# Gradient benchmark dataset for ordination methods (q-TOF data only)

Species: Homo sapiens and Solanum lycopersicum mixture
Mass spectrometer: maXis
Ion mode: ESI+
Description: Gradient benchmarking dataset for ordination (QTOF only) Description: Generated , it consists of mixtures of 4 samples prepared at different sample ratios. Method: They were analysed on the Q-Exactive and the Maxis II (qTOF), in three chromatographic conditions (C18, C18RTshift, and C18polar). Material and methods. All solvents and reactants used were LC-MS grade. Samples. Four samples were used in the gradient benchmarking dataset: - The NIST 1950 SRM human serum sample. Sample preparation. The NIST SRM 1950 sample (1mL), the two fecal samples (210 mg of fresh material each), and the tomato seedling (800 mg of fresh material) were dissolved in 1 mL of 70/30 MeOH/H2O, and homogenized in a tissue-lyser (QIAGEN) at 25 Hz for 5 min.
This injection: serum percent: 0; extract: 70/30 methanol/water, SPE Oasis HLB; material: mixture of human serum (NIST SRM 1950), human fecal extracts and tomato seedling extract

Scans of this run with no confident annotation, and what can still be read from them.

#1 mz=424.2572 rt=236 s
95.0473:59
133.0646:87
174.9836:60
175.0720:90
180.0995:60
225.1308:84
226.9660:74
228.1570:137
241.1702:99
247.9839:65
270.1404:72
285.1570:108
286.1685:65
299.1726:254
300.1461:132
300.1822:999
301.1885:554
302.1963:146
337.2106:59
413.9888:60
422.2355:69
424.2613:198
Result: Best ion formula, uncertain: C25H34N3O3+. May be an in-source fragment.

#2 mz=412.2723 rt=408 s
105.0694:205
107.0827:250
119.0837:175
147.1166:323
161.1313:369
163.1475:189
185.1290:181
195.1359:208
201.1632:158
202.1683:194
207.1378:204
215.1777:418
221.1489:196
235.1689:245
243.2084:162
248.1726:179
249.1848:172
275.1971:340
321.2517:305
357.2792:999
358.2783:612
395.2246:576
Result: By mass alone: 163.1475 C12H19+, 147.1166 C11H15+, 105.0694 C8H9+. No confident formula. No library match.

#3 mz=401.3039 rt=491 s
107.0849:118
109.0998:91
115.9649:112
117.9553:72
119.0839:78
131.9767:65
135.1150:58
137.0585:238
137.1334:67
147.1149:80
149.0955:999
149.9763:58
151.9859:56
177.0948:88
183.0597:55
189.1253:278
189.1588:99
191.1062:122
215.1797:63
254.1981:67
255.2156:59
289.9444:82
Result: By mass alone: 149.0955 C10H13O+, 107.0849 C8H11+. Formula candidates: C26H41O3+, score 0.18. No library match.

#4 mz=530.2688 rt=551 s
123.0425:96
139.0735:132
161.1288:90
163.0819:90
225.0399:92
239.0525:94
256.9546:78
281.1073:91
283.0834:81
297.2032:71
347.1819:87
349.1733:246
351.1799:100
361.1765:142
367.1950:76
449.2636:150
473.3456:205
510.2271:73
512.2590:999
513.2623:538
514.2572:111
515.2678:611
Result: Best ion formula, uncertain: C27H41NNaO8+.

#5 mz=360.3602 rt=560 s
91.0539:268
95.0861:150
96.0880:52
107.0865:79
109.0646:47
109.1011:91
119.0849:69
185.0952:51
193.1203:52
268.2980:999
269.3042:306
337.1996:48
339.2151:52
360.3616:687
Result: By mass alone: 119.0849 C9H11+, 109.1011 C8H13+, 91.0539 C7H7+. Often a marker: 91.0539 (benzyl or tropylium); isomers are possible. No confident formula. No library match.

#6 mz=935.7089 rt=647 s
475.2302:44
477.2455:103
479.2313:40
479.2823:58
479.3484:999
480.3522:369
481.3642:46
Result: Best ion formula, uncertain: C60H96NaO6+.
Peaks:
479.3484 C30H48NaO3+
481.3642 C30H50NaO3+

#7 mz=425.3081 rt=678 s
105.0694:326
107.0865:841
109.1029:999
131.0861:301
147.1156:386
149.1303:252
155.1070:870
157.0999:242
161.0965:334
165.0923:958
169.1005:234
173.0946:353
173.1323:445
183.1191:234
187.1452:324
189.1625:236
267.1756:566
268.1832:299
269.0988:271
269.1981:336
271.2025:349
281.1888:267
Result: By mass alone: 173.1323 C13H17+, 169.1005 C13H13+, 105.0694 C8H9+. No confident formula. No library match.

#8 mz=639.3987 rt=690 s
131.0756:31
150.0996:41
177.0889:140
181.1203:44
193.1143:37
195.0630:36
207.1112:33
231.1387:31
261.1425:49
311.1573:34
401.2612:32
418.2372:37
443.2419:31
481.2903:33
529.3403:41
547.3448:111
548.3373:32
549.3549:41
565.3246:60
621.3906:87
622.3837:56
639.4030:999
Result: Mass differences fit H2O to 621.3906, C3H9NO2 to 548.3373. No confident formula. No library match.

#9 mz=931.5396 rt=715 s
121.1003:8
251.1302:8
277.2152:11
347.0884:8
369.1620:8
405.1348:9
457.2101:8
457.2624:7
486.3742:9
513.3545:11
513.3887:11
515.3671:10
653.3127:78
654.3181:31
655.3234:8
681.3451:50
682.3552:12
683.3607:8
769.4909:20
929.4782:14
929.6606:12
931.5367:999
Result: Mass differences fit C6H10O5 to 769.4909. By mass alone: 121.1003 C9H13+. No confident formula. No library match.

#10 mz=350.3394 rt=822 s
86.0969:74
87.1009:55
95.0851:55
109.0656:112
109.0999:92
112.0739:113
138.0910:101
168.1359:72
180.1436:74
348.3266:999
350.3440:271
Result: Likely formula C23H43NO ([M+H]+, ion C23H44NO+).
